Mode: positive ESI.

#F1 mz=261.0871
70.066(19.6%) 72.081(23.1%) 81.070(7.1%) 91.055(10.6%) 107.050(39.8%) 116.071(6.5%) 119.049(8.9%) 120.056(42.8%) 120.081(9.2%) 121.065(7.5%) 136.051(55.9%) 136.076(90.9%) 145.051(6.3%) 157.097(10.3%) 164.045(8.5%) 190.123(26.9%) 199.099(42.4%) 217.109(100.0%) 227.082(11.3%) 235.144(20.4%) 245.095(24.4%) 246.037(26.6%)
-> Ion formula probably C13H13N2O4+. The call may need more than this one scan. Retention time: 507 s.

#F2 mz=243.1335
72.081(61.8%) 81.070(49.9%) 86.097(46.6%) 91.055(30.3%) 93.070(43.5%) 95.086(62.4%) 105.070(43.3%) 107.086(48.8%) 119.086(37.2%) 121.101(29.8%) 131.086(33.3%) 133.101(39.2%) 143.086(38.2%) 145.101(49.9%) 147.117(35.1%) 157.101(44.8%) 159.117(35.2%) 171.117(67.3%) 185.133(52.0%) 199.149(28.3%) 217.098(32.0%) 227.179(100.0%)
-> Composition C11H19N2O4+; not identified further. This scan alone may not settle the call. Confidence 0.96. Retention time: 518 s.

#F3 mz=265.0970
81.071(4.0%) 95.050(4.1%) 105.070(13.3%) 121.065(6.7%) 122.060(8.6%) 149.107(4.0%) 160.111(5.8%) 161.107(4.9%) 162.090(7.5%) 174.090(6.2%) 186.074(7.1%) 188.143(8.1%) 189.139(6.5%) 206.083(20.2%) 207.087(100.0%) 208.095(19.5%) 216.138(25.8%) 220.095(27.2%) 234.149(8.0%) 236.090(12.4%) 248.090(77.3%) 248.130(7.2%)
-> Composition C16H13N2O2+; not identified further. This scan alone may not settle the call. Much of the strong signal is not assigned to this ion. Retention time: 506 s.

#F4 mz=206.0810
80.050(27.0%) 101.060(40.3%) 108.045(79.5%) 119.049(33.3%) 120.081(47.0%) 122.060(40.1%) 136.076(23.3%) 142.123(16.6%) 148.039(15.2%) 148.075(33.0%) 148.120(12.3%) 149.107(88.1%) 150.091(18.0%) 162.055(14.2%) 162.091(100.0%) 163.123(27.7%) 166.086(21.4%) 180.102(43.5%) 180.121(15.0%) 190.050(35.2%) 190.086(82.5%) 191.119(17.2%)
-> Assigned ions: 162.091 C10H12NO+, 120.081 C8H10N+, 108.045 C6H6NO+. Ion formula probably C11H12NO3+. Confidence 0.86. Retention time: 516 s.

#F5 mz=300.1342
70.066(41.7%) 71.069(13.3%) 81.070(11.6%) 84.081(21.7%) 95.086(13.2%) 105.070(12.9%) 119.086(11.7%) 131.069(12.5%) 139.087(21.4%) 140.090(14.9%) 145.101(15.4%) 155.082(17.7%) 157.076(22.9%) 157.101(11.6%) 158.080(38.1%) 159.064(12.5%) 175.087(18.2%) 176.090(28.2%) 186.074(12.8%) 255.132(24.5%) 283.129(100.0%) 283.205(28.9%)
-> Fragments with one fitting formula: 157.076 C10H9N2+, 155.082 C7H11N2O2+, 145.101 C11H13+, 139.087 C7H11N2O+, 119.086 C9H11+, 105.070 C8H9+, 95.086 C7H11+, 84.081 C5H10N+. Retention time: 505 s.

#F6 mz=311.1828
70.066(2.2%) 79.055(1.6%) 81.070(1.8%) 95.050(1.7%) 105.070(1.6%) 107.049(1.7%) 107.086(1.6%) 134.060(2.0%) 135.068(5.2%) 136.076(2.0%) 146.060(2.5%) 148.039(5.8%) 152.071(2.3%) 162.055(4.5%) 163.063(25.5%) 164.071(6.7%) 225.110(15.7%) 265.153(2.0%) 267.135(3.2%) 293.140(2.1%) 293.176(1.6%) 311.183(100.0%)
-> Fragments with one fitting formula: 136.076 C8H10NO+, 134.060 C8H8NO+, 107.086 C8H11+, 107.049 C7H7O+, 105.070 C8H9+, 95.050 C6H7O+. Retention time: 512 s.

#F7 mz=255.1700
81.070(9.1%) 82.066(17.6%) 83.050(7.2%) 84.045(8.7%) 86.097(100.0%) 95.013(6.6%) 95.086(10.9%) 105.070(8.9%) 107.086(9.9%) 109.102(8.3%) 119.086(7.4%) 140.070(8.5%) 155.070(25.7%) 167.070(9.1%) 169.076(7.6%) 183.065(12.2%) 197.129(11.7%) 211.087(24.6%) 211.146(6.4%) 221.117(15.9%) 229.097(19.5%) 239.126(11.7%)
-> Formula candidates: C13H23N2O3+, score 0.23. Fragments with one fitting formula: 167.070 C9H11O3+, 155.070 C8H11O3+, 140.070 C7H10NO2+, 107.086 C8H11+, 105.070 C8H9+, 95.086 C7H11+, 86.097 C5H12N+, 84.045 C4H6NO+. Retention time: 516 s.

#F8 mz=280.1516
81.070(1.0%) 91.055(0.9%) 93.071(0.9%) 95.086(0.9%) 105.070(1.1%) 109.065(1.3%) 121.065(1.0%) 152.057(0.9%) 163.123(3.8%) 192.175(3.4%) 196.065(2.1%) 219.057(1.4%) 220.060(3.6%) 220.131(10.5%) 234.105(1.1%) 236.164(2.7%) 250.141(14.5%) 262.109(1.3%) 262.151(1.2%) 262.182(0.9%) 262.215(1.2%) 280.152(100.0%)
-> Losses from the precursor: CH2O to 250.141, C2H4O2 to 220.131. Fragments with one fitting formula: 163.123 C10H15N2+, 109.065 C7H9O+, 95.086 C7H11+, 93.071 C7H9+. Retention time: 518 s.

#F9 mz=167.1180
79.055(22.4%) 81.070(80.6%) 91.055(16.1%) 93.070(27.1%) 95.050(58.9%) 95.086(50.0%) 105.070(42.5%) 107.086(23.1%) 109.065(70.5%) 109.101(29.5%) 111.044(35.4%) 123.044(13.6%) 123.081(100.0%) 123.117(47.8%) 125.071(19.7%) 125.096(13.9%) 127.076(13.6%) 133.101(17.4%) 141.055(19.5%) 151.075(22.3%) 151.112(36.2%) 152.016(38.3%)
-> Composition C9H15N2O+; not identified further. This scan alone may not settle the call. Confidence 0.97. Retention time: 503 s.

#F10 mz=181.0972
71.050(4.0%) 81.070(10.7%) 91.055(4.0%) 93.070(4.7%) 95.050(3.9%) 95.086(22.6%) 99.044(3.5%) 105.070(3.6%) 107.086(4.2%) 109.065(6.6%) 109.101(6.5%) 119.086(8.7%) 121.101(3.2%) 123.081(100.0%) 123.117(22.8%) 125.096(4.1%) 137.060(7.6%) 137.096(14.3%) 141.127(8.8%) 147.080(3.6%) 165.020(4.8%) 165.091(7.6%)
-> Ion formula probably C9H13N2O2+. Confidence 0.59. Retention time: 502 s.

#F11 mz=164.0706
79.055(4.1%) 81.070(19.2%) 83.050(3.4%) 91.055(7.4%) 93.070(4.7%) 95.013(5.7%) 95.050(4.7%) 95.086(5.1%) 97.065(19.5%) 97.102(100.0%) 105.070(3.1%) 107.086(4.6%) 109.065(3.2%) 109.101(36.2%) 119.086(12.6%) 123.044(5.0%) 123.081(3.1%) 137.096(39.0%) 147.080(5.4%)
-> Ion formula probably C9H10NO2+. This scan alone may not settle the call. Much of the strong signal is not assigned to this ion. Retention time: 508 s.

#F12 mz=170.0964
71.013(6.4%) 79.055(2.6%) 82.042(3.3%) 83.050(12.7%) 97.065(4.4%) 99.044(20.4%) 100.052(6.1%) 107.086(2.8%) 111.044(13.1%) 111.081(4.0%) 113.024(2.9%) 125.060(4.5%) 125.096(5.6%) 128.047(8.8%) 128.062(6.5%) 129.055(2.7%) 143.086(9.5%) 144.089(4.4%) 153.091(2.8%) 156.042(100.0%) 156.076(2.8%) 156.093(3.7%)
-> Fragments with one fitting formula: 143.086 C11H11+. Retention time: 522 s.

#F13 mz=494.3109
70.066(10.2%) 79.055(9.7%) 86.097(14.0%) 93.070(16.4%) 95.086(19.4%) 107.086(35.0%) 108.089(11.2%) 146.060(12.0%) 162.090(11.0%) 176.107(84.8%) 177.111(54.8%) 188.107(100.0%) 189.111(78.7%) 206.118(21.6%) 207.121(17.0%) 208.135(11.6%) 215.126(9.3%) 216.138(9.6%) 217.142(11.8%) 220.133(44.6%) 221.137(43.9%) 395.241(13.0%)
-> Fragments with one fitting formula: 146.060 C9H8NO+, 107.086 C8H11+, 95.086 C7H11+, 93.070 C7H9+, 86.097 C5H12N+. Retention time: 509 s.

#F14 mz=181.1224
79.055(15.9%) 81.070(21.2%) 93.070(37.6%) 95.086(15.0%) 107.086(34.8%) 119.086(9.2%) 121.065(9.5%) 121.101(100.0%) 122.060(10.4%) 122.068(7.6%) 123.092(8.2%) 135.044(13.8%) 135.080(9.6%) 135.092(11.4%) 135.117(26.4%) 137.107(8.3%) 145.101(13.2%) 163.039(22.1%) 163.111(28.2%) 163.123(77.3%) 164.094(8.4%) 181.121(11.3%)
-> Fragments: 163.111 C11H15O+, 135.117 C10H15+, 121.101 C9H13+, 107.086 C8H11+, 93.070 C7H9+, 81.070 C6H9+. Likely formula C11H16O2 ([M+H]+, ion C11H17O2+). Confidence 0.78. Retention time: 517 s.

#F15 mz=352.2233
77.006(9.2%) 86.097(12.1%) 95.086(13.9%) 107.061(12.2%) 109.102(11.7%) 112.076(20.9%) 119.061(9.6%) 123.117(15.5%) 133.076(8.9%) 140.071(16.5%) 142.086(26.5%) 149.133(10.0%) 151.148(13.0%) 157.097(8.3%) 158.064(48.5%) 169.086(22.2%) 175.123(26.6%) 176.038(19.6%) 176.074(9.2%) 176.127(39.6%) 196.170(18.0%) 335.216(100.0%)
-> Ion formula probably C18H30N3O4+. The call may need more than this one scan. Confidence 0.61. Retention time: 506 s.
Chance of each structure for C18H29N3O4 [M+H]+: 0.08 CC(=O)NCCCCNCCCNC(=O)CCc1ccc(O)c(O)c1 (in silico); 0.03 CC(=O)NCCCNCCCCNC(=O)CCc1ccc(O)c(O)c1 (in silico); 0.89 other

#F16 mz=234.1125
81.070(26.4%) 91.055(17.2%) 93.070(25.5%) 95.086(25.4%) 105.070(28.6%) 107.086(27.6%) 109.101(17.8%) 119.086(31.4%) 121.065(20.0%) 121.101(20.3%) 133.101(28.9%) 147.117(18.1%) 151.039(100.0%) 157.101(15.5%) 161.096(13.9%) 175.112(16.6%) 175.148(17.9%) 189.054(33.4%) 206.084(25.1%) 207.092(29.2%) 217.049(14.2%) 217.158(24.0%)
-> Ion formula probably C13H16NO3+. This ion alone may not settle the call. Confidence 0.68. Retention time: 523 s.

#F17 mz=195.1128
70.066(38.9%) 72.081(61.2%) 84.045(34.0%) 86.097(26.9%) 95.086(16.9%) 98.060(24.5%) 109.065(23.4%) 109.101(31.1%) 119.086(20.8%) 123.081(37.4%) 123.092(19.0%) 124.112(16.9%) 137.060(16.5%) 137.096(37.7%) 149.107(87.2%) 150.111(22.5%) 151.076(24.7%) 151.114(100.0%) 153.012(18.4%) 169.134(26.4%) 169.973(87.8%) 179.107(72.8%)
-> Ion formula probably C10H15N2O2+. Confidence 0.65. Retention time: 513 s.

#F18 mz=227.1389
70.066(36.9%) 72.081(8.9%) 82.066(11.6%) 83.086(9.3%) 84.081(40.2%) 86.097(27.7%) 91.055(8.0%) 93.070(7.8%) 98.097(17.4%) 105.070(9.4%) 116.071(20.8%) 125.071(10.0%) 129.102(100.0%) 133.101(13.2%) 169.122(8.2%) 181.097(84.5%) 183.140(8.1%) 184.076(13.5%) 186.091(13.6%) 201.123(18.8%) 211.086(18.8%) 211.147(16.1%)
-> Likely formula C11H18N2O3 ([M+H]+, ion C11H19N2O3+). Confidence 0.79. Retention time: 503 s.

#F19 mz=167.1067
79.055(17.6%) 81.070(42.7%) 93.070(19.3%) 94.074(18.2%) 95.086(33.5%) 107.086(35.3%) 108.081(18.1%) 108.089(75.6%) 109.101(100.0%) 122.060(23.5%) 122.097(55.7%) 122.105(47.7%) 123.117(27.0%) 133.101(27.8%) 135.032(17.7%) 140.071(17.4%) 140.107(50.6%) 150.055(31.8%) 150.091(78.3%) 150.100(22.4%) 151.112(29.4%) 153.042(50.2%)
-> Losses from the precursor: CO2 to 123.117, C2H4O2 to 107.086. Fragments with one fitting formula: 151.112 C10H15O+, 133.101 C10H13+, 123.117 C9H15+, 122.097 C8H12N+, 109.101 C8H13+, 107.086 C8H11+, 95.086 C7H11+, 81.070 C6H9+. Retention time: 521 s.

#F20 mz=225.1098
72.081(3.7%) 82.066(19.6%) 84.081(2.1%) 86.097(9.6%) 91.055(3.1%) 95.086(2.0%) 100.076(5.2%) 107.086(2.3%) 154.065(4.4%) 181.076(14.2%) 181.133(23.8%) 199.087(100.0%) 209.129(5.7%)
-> Fragments with one fitting formula: 100.076 C5H10NO+, 86.097 C5H12N+, 82.066 C5H8N+. Retention time: 504 s.

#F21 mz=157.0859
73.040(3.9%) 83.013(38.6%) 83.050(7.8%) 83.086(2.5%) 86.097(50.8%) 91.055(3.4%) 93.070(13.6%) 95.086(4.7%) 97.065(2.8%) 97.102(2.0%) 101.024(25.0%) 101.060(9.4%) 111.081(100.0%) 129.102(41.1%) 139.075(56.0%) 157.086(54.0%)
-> Losses from the precursor: H2O to 139.075, CH2O2 to 111.081, C4H8 to 101.024, CH2O2 + H2O to 93.070. Fragments with one fitting formula: 111.081 C7H11O+, 101.060 C5H9O2+, 101.024 C4H5O3+, 93.070 C7H9+, 83.050 C5H7O+, 83.013 C4H3O2+. Retention time: 509 s.

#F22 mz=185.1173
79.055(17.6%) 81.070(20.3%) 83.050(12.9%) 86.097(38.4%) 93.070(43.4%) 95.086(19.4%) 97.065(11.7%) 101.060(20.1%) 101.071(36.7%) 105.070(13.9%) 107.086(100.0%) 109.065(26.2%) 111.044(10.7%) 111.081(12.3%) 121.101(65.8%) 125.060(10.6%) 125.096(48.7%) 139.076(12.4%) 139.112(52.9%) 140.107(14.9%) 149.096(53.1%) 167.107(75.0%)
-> Losses from the precursor: H2O to 167.107, 2 H2O to 149.096, CH2O2 to 139.112, CH2O2 + H2O to 121.101. Fragments with one fitting formula: 139.112 C9H15O+, 125.096 C8H13O+, 121.101 C9H13+, 109.065 C7H9O+, 107.086 C8H11+, 101.060 C5H9O2+, 93.070 C7H9+, 81.070 C6H9+. Retention time: 509 s.

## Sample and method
Organism: Streptomyces sp. 11-1-2
Instrument: Q Exactive
Study design: Streptomyces sp. 11-1-2, a potato scab pathogen, was cultured on two nutrient-rich agar media to profile its specialized metabolites, including the phytotoxins nigericin and geldanamycin. Extracts from strain cultures were compared with medium-only controls.
Material: agar culture ethyl acetate extract
Strain: 11-1-2
Genotype: wild type
Medium: yeast extract-malt extract-starch agar
Time: 14 days
Project: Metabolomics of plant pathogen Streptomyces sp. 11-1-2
